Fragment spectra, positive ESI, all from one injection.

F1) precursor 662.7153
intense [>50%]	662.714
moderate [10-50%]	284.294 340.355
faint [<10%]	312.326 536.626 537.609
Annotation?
Ion formula probably C45H92NO+. Elutes at 10.4 min.
Assigned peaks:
  m/z 662.714 precursor
  m/z 340.355 C22H46NO+
  m/z 312.326 C20H42NO+
  m/z 284.294 C18H38NO+
Possible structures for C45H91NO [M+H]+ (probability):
  CCCCCCCCCCCCCCCCCCCCCCCNC(=O)CCCCCCCCCCCCCCCCCCCCC (in silico), p=0.17
  other, p=0.83

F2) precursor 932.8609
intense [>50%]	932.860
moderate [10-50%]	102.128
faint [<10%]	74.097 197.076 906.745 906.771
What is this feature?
Ion formula probably C59H114NO6+. Elutes at 10.4 min.

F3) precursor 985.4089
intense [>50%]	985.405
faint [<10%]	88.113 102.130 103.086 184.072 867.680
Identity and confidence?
By mass alone: 103.086 C4H11N2O+, 88.113 C5H14N+. No confident formula. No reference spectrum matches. Elutes at 10.5 min.

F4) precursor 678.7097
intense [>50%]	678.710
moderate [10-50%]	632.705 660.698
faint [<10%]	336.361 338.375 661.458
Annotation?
Ion formula probably C45H92NO2+. Elutes at 10.6 min.
Assigned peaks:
  m/z 678.710 precursor
  m/z 660.698 C45H90NO+ (H2O lost)
  m/z 632.705 C44H90N+ (CH2O2 lost)
Possible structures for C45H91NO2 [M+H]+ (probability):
  2-[di(henicosyl)amino]propanoic acid, CCCCCCCCCCCCCCCCCCCCCN(CCCCCCCCCCCCCCCCCCCCC)C(C)C(=O)O, p=0.07
  2-[di(icosyl)amino]pentanoic acid, CCCCCCCCCCCCCCCCCCCCN(CCCCCCCCCCCCCCCCCCCC)C(CCC)C(=O)O, p=0.04
  other, p=0.89

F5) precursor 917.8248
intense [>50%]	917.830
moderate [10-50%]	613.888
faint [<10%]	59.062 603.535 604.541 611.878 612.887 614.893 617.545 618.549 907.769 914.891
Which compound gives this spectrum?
Composition C57H109N2O6+; not identified further. Another ion of the same compound would help confirm this. Elutes at 10.6 min.

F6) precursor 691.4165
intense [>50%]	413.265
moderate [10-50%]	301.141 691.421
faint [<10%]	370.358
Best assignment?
Ion formula probably C40H60NaO8+. This scan alone may not settle the call. Elutes at 10.7 min.
Assigned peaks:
  m/z 691.421 precursor
  m/z 413.265 C24H38NaO4+

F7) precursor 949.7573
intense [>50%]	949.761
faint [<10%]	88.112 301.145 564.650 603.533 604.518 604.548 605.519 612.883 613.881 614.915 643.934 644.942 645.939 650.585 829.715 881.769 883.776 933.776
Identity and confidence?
Composition C59H106KO6+; not identified further. Another ion of the same compound would help confirm this. Elutes at 10.7 min.

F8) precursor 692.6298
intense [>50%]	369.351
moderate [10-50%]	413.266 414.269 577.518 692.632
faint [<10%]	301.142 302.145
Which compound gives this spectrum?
Ion formula probably C47H82NO2+. Likely class: Steroids and steroid derivatives. Elutes at 10.8 min.
Assigned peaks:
  m/z 692.632 precursor
  m/z 577.518 C40H67NO+•
  m/z 369.351 C27H45+

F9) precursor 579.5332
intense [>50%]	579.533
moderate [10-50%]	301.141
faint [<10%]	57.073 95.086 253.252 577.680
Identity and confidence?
Tentative formulas, best first: C37H71O4+ (64% of fragment height). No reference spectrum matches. Elutes at 10.9 min.

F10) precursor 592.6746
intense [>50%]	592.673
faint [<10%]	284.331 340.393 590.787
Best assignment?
Ion formula probably C41H86N+. Elutes at 11.0 min.

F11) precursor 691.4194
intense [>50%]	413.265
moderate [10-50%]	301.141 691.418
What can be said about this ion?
Ion formula probably C40H60NaO8+. This scan alone may not settle the call. Elutes at 11.2 min.
Assigned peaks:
  m/z 691.418 precursor
  m/z 413.265 C24H38NaO4+
  m/z 301.141 C16H22NaO4+

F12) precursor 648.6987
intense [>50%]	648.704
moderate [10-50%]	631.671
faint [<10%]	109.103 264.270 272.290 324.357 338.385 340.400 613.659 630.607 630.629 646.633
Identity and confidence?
Ion formula probably C44H90NO+. This scan alone may not settle the call. Elutes at 11.3 min.
Assigned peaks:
  m/z 648.704 precursor
  m/z 631.671 C44H87O+ (NH3 lost)
  m/z 264.270 C18H34N+

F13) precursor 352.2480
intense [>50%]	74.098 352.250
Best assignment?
Composition C20H34NO4+; not identified further. This scan alone may not settle the call. Elutes at 11.5 min.

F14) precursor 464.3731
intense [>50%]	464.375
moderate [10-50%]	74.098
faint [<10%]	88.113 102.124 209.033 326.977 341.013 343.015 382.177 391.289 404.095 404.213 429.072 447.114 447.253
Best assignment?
Ion formula probably C28H50NO4+. This scan alone may not settle the call. Elutes at 11.6 min.

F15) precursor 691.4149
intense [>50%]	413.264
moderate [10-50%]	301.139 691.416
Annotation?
Ion formula probably C40H60NaO8+. Elutes at 11.6 min.
Assigned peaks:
  m/z 691.416 precursor
  m/z 413.264 C24H38NaO4+
  m/z 301.139 C16H22NaO4+

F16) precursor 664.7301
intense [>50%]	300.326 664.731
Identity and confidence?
Tentative formulas, best first: C45H94NO+ (70% of fragment height). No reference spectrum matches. Elutes at 11.8 min.

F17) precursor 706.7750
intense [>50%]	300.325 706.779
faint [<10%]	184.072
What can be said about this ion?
Tentative formulas, best first: C48H100NO+ (65% of fragment height). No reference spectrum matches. Elutes at 12.1 min.

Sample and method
Organism: Mus musculus
Study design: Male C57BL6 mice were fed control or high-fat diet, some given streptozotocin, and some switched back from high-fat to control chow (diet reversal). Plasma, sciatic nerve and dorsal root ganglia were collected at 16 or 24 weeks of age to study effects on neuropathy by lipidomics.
Treatment: control diet
Time: 16 weeks of age
Material: dorsal root ganglia
Strain: C57BL/6
Project: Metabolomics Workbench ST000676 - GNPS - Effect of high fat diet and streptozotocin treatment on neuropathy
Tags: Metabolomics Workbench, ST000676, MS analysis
